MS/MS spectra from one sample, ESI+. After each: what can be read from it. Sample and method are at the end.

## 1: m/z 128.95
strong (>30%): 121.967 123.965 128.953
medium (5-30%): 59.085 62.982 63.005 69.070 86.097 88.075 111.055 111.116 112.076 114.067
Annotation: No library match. No confident formula. It comes off at 181 s.

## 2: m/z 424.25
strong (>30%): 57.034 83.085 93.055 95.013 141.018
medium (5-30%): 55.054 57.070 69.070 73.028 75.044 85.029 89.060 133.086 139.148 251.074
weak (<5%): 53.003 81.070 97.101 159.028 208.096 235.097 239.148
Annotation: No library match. No confident formula. Fragments with one fitting formula: 139.148 C10H19+, 133.086 C6H13O3+, 95.013 C5H3O2+, 93.055 C3H9O3+, 89.060 C4H9O2+, 85.029 C4H5O2+, 83.085 C6H11+, 75.044 C3H7O2+, 73.028 C3H5O2+, 69.070 C5H9+, 57.070 C4H9+, 57.034 C3H5O+, 55.054 C4H7+. Possible markers: 89.060 (polyethylene glycol unit). It comes off at 242 s.

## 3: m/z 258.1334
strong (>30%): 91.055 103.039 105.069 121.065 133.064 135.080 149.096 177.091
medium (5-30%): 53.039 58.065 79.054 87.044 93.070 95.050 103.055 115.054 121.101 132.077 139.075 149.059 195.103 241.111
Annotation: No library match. No confident formula. Fragments with one fitting formula: 121.101 C9H13+, 121.065 C8H9O+, 103.055 C8H7+, 103.039 C4H7O3+, 95.050 C6H7O+, 93.070 C7H9+, 91.055 C7H7+, 87.044 C4H7O2+, 79.054 C6H7+, 58.065 C3H8N+, 53.039 C4H5+. Possible markers: 91.055 (benzyl or tropylium). It comes off at 245 s.

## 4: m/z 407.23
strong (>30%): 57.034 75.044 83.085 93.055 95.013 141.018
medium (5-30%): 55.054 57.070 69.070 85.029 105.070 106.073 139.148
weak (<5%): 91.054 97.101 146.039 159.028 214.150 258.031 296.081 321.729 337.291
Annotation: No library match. No confident formula. Fragments with one fitting formula: 139.148 C10H19+, 105.070 C8H9+, 95.013 C5H3O2+, 93.055 C3H9O3+, 85.029 C4H5O2+, 83.085 C6H11+, 75.044 C3H7O2+, 69.070 C5H9+, 57.070 C4H9+, 57.034 C3H5O+, 55.054 C4H7+. It comes off at 247 s.

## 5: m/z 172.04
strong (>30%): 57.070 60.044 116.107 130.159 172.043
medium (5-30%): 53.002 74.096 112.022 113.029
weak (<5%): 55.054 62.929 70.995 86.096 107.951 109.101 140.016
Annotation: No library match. No confident formula. It comes off at 248 s.

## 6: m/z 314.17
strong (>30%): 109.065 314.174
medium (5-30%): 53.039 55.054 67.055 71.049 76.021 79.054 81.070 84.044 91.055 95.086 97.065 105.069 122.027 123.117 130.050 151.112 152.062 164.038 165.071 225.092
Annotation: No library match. No confident formula. Fragments with one fitting formula: 151.112 C10H15O+, 130.050 C5H8NO3+, 123.117 C9H15+, 109.065 C7H9O+, 97.065 C6H9O+, 95.086 C7H11+, 91.055 C7H7+, 84.044 C4H6NO+, 81.070 C6H9+, 79.054 C6H7+, 71.049 C4H7O+, 67.055 C5H7+, 55.054 C4H7+, 53.039 C4H5+. Possible markers: 91.055 (benzyl or tropylium). It comes off at 251 s.

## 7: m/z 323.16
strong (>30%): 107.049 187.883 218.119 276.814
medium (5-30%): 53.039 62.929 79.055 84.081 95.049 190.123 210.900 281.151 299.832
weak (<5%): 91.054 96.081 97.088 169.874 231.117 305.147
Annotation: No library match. No confident formula. Fragments with one fitting formula: 107.049 C7H7O+, 84.081 C5H10N+, 79.055 C6H7+, 53.039 C4H5+. Possible markers: 84.081 (lysine or pipecolate immonium). It comes off at 255 s.

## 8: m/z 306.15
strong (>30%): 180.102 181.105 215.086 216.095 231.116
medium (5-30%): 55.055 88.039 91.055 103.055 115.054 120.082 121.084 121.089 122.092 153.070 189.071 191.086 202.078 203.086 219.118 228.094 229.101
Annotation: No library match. No confident formula. Fragments with one fitting formula: 115.054 C9H7+, 103.055 C8H7+, 91.055 C7H7+, 88.039 C3H6NO2+, 55.055 C4H7+. It comes off at 256 s.

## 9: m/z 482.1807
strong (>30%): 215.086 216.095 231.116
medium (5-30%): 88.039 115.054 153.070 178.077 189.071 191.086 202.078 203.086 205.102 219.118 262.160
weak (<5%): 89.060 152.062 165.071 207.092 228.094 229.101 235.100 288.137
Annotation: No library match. No confident formula. Fragments with one fitting formula: 115.054 C9H7+, 88.039 C3H6NO2+. It comes off at 258 s.

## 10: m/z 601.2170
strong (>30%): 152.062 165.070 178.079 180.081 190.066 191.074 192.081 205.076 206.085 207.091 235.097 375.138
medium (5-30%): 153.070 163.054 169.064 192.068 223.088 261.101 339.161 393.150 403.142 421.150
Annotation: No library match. No confident formula. Fragments with one fitting formula: 165.070 C13H9+. It comes off at 261 s.

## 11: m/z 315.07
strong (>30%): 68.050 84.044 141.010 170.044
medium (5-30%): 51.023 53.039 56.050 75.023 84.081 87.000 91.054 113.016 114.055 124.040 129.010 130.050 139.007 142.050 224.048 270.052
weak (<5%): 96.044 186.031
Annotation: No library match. No confident formula. Fragments with one fitting formula: 142.050 C6H8NO3+, 130.050 C5H8NO3+, 124.040 C6H6NO2+, 114.055 C5H8NO2+, 91.054 C7H7+, 84.081 C5H10N+, 84.044 C4H6NO+, 68.050 C4H6N+, 56.050 C3H6N+, 53.039 C4H5+, 51.023 C4H3+. Possible markers: 84.044 (glutamate or glutamine fragment). It comes off at 264 s.

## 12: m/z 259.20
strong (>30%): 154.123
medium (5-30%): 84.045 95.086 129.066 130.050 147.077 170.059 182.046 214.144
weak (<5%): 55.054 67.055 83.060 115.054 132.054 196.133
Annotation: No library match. No confident formula. Fragments with one fitting formula: 154.123 C9H16NO+, 130.050 C5H8NO3+, 129.066 C5H9N2O2+, 95.086 C7H11+, 84.045 C4H6NO+. Possible markers: 84.045 (glutamate or glutamine fragment). It comes off at 269 s.

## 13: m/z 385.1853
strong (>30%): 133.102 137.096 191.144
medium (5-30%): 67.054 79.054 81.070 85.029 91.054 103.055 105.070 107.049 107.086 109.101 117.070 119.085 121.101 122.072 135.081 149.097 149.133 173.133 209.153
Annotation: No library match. No confident formula. Fragments with one fitting formula: 149.133 C11H17+, 137.096 C9H13O+, 133.102 C10H13+, 121.101 C9H13+, 119.085 C9H11+, 117.070 C9H9+, 109.101 C8H13+, 107.086 C8H11+, 107.049 C7H7O+, 105.070 C8H9+, 103.055 C8H7+, 91.054 C7H7+, 85.029 C4H5O2+, 81.070 C6H9+, 79.054 C6H7+, 67.054 C5H7+. Possible markers: 91.054 (benzyl or tropylium). It comes off at 272 s.

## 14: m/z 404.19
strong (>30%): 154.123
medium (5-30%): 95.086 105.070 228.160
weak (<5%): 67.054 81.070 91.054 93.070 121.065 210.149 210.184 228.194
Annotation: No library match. No confident formula. Fragments with one fitting formula: 154.123 C9H16NO+, 105.070 C8H9+, 95.086 C7H11+. It comes off at 272 s.

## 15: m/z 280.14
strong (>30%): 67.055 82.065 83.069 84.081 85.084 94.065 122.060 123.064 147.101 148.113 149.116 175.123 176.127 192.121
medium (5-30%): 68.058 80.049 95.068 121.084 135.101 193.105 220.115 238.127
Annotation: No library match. No confident formula. Fragments with one fitting formula: 94.065 C6H8N+, 84.081 C5H10N+, 82.065 C5H8N+, 80.049 C5H6N+, 67.055 C5H7+. Possible markers: 84.081 (lysine or pipecolate immonium). It comes off at 275 s.

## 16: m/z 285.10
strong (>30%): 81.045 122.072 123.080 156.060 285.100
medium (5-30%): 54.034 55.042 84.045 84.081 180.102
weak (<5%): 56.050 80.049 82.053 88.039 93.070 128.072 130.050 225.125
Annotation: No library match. No confident formula. Fragments with one fitting formula: 84.081 C5H10N+, 84.045 C4H6NO+, 81.045 C4H5N2+, 54.034 C3H4N+. It comes off at 279 s.

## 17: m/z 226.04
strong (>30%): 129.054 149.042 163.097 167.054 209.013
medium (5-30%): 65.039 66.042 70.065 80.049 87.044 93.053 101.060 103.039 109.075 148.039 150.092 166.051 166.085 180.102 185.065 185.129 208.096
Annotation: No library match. No confident formula. Fragments with one fitting formula: 148.039 C8H6NO2+, 101.060 C5H9O2+, 87.044 C4H7O2+. It comes off at 292 s.

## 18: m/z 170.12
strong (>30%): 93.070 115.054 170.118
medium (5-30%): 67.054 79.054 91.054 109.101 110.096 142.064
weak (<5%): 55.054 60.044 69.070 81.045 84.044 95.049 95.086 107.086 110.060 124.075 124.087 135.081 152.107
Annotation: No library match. No confident formula. It comes off at 292 s.

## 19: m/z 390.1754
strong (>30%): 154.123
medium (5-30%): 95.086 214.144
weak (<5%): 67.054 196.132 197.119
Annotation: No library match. No confident formula. Fragments with one fitting formula: 154.123 C9H16NO+, 95.086 C7H11+. It comes off at 312 s.

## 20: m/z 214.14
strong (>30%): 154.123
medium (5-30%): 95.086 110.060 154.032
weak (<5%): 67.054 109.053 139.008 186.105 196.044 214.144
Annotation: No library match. No confident formula. It comes off at 314 s.

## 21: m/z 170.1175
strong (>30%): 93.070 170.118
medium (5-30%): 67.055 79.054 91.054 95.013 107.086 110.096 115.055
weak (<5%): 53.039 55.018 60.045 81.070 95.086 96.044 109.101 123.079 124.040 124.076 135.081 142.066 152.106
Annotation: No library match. No confident formula. Fragments with one fitting formula: 109.101 C8H13+, 107.086 C8H11+, 95.086 C7H11+, 93.070 C7H9+, 81.070 C6H9+, 79.054 C6H7+, 67.055 C5H7+, 60.045 C2H6NO+, 53.039 C4H5+. It comes off at 326 s.

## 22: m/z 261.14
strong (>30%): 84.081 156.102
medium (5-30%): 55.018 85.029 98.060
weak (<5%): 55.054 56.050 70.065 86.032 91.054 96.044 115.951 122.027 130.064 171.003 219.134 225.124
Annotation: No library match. No confident formula. Fragments with one fitting formula: 98.060 C5H8NO+, 84.081 C5H10N+, 55.018 C3H3O+. Possible markers: 84.081 (lysine or pipecolate immonium). It comes off at 331 s.

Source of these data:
Sample origin: Homo sapiens
MS platform: Q Exactive
Clinical group: resistant hypertension patients
Extract: chloroform/methanol/water (1:3:1)
Material: urine
Smoking: NonSmoker
Method: pHILIC, Q Exactive, positive mode MS/MS
Study: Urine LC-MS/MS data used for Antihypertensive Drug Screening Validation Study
